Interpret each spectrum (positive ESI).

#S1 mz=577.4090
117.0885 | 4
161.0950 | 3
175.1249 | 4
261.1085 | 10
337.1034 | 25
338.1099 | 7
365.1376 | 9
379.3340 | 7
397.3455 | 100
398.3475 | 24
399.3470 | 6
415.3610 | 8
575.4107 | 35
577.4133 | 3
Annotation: Best ion formula, uncertain: C34H57O7+. This scan alone may not settle the call. (p = 0.70). RT 8.0 min.
Chance of each structure for C34H56O7 [M+H]+: CC(C)C(C)CCC(C)C1CCC2C3CC=C4CC(OC5OC(CO)C(O)C(O)C5O)CCC4(C)C3C(=O)CC12C: 0.11; CC1CCC2(CC3CC4C5CCC6CC(OC7OC(CO)C(O)C(O)C7O)CCC6(C)C5CCC4(C)C3C2C)OC1: 0.07; other: 0.82

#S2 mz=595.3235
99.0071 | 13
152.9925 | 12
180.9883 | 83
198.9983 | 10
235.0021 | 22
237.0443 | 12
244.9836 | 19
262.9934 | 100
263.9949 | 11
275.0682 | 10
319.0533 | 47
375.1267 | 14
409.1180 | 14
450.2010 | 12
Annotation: Candidate ion formulas, none certain: C27H51N2O10S+ 0.13. By mass alone: 99.0071 C4H3O3+. RT 8.7 min.

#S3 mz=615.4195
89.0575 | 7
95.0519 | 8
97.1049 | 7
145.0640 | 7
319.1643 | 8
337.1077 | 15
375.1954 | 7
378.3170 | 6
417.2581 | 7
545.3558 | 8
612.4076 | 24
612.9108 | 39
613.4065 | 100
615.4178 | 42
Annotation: Best ion formula, uncertain: C35H60NaO7+. This scan alone may not settle the call. RT 8.3 min.

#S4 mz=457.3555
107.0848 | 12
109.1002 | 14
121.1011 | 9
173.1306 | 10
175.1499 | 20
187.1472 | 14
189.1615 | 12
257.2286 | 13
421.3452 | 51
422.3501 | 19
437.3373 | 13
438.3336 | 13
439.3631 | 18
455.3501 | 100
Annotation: By mass alone: 121.1011 C9H13+, 109.1002 C8H13+, 107.0848 C8H11+. RT 8.5 min.

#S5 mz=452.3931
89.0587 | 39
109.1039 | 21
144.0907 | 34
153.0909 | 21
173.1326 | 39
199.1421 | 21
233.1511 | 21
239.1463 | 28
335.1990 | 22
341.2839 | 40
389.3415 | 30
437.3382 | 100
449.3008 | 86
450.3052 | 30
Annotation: Best ion formula, uncertain: C24H54NO6+. This spectrum alone may not be enough to confirm it. Much of the strong signal is not assigned to this ion. RT 8.5 min.

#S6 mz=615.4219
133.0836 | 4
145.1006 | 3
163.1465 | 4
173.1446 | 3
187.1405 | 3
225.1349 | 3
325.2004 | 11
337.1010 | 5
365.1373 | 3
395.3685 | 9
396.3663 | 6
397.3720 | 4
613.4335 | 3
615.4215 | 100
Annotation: Best ion formula, uncertain: C35H60NaO7+. This scan alone may not settle the call. RT 8.1 min.

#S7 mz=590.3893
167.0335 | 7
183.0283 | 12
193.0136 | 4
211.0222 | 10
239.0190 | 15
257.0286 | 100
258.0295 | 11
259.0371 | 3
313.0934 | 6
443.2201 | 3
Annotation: Best ion formula, uncertain: C30H56NO10+. (p = 0.69). RT 9.2 min.

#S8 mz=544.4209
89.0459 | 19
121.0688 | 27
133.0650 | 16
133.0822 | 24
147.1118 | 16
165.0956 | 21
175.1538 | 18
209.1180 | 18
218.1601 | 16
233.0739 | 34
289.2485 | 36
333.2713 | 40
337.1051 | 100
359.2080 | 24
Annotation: Best ion formula, uncertain: C30H58NO7+. This scan alone may not settle the call. Much of the strong signal is not assigned to this ion. RT 8.4 min.

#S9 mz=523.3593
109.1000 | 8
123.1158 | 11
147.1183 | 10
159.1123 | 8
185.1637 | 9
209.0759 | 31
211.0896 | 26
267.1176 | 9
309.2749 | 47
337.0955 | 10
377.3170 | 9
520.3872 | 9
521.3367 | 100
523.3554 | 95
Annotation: By mass alone: 159.1123 C7H15N2O2+, 123.1158 C9H15+. RT 9.1 min.

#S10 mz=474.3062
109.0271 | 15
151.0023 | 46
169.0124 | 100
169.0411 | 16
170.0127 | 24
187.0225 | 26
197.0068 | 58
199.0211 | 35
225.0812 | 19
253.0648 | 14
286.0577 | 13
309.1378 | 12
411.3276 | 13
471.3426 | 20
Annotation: Best ion formula, uncertain: C24H44NO8+. This scan alone may not settle the call. (p = 0.87). RT 8.6 min.

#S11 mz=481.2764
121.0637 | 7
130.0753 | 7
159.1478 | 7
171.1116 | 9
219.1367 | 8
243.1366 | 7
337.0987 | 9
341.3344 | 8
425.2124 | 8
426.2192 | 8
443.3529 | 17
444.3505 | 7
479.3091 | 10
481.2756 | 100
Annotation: The ion is C24H42NaO8+. This ion alone may not settle the call. RT 8.6 min.

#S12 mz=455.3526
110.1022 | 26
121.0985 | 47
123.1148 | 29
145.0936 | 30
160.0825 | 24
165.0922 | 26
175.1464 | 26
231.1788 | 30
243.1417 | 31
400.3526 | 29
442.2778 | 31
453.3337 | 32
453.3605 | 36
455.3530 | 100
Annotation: Best ion formula, uncertain: C30H47O3+. This scan alone may not settle the call. Much of the strong signal is not assigned to this ion. RT 9.4 min.

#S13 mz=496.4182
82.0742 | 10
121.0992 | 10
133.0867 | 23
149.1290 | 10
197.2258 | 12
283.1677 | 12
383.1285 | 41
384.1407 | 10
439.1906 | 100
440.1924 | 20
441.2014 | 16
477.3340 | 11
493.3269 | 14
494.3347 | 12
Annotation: Best ion formula, uncertain: C26H58NO7+. This scan alone may not settle the call. Much of the strong signal is not assigned to this ion. RT 8.3 min.

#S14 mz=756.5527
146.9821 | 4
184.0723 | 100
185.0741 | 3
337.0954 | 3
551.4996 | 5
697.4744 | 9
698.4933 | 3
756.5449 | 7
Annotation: Ion C42H79NO8P+, likely [M+H]+ of C42H78NO8P; structure open. Likely class: Glycerophospholipids. (p = 0.91). RT 8.7 min.

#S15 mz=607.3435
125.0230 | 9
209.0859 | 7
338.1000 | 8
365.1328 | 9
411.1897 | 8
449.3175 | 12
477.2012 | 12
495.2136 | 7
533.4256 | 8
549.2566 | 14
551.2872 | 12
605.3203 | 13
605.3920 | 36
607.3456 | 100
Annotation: By mass alone: 125.0230 C6H5O3+. RT 9.2 min.

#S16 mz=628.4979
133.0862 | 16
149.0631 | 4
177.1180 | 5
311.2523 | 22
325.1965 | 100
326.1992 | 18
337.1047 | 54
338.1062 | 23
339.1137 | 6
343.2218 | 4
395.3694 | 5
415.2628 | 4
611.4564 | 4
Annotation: Best ion formula, uncertain: C32H70NO10+. RT 7.9 min.

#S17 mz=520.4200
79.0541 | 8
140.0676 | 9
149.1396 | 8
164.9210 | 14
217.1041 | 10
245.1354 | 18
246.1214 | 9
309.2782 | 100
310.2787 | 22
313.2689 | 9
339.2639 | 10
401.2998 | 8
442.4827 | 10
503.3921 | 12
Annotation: The ion is C28H58NO7+. This scan alone may not settle the call. Much of the strong signal is not assigned to this ion. RT 9.0 min.

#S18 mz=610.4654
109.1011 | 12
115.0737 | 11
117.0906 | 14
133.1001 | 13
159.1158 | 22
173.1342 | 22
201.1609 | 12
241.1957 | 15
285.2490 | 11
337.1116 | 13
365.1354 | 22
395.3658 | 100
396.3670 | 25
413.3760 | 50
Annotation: Best ion formula, uncertain: C35H64NO7+. Much of the strong signal is not assigned to this ion. RT 8.4 min.

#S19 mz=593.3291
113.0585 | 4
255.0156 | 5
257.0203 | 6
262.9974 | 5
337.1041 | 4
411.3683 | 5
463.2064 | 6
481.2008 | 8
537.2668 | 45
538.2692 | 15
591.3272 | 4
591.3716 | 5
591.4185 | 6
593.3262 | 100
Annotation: Neutral losses: C4H8 to 537.2668. RT 9.1 min.

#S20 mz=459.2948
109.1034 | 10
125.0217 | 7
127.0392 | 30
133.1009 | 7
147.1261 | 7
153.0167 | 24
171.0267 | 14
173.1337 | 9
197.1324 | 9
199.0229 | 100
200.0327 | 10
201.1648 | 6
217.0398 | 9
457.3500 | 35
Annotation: Best ion formula, uncertain: C24H43O8+. (p = 0.81). RT 8.6 min.
Chance of each structure for C24H42O8 [M+H]+: tetratert-butyl butane-1,2,3,4-tetracarboxylate, CC(C)(C)OC(=O)CC(C(=O)OC(C)(C)C)C(CC(=O)OC(C)(C)C)C(=O)OC(C)(C)C: 0.05; tetrabutyl butane-1,2,2,4-tetracarboxylate, CCCCOC(=O)CCC(CC(=O)OCCCC)(C(=O)OCCCC)C(=O)OCCCC: 0.05; other: 0.90

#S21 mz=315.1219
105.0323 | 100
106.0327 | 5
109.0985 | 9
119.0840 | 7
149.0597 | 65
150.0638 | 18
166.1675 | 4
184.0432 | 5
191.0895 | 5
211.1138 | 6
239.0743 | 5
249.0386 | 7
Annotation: Tentatively Diethylene glycol dibenzoate, O=C(OCCOCCOC(=O)c1ccccc1)c1ccccc1 (C18H18O5, [M+H]+). Likely class: Benzene and substituted derivatives. This scan alone may not settle the call. (p = 0.68). RT 8.2 min.
Chance of each structure for C18H18O5 [M+H]+: Diethylene glycol dibenzoate, O=C(OCCOCCOC(=O)c1ccccc1)c1ccccc1: 0.68; other: 0.32

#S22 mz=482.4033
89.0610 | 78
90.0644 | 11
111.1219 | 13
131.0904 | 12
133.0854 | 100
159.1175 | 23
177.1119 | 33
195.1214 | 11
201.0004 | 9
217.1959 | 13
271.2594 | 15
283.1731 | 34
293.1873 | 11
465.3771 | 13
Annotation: Ion C25H56NO7+, likely [M+NH4]+ of C25H52O7; structure open. Likely class: Organooxygen compounds. This scan alone may not settle the call. (p = 0.92). RT 8.0 min.
Chance of each structure for C25H52O7 [M+NH4]+: CCCCCCCCCCCCCOCCOCCOCCOCCOCCOCCO: 0.45; other: 0.55

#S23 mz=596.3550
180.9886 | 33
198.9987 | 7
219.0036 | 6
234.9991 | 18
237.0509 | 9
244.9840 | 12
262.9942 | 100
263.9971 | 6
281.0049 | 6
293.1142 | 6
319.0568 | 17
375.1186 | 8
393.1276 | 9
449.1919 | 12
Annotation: Fragments: 319.0568 C12H16O8P+, 262.9942 C8H8O8P+, 234.9991 C7H8O7P+, 180.9886 C4H6O6P+. Best ion formula, uncertain: C28H55NO10P+. (p = 0.64). RT 8.6 min.

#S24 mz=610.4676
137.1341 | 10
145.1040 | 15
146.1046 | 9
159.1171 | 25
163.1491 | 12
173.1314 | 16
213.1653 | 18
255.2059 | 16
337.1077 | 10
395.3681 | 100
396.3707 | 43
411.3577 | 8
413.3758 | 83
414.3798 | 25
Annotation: Peaks explained: 413.3758 C29H49O+, 159.1171 C12H15+. Ion C35H64NO7+, likely [M+NH4]+ of C35H60O7; structure open. RT 8.4 min.

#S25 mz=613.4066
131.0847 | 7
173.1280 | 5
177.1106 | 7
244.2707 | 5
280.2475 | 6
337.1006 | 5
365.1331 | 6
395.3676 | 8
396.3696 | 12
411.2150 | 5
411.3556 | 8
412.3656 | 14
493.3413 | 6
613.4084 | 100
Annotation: Best ion formula, uncertain: C35H58NaO7+. This scan alone may not settle the call. RT 8.3 min.

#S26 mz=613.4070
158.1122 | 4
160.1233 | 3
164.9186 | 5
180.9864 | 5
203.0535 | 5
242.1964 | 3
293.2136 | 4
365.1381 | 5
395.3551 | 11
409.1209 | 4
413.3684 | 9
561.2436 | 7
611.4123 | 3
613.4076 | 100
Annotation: Best ion formula, uncertain: C35H58NaO7+. This ion alone may not settle the call. RT 8.6 min.

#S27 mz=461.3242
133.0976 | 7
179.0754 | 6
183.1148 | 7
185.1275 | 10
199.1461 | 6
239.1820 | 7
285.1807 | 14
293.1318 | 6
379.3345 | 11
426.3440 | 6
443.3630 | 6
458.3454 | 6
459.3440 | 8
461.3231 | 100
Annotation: Best ion formula, uncertain: C28H45O5+. This scan alone may not settle the call. RT 8.4 min.

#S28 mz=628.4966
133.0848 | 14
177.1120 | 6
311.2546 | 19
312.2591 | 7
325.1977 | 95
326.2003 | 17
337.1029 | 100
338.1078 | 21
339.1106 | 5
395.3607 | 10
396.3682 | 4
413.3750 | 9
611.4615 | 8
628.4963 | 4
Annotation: Fragments: 177.1120 C8H17O4+, 133.0848 C6H13O3+. Best ion formula, uncertain: C32H70NO10+. RT 7.9 min.

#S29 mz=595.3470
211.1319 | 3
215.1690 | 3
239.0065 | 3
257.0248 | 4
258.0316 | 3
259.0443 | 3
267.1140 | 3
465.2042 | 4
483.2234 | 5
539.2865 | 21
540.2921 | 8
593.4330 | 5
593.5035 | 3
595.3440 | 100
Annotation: Neutral losses: C4H8 to 539.2865. RT 9.3 min.

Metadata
Source: Homo sapiens
Acquired on: maXis
Study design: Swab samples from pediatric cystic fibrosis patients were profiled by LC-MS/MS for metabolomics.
Clinical group: pediatric cystic fibrosis
Method: maXis LC-MS/MS
Title: Pediatric CF samples
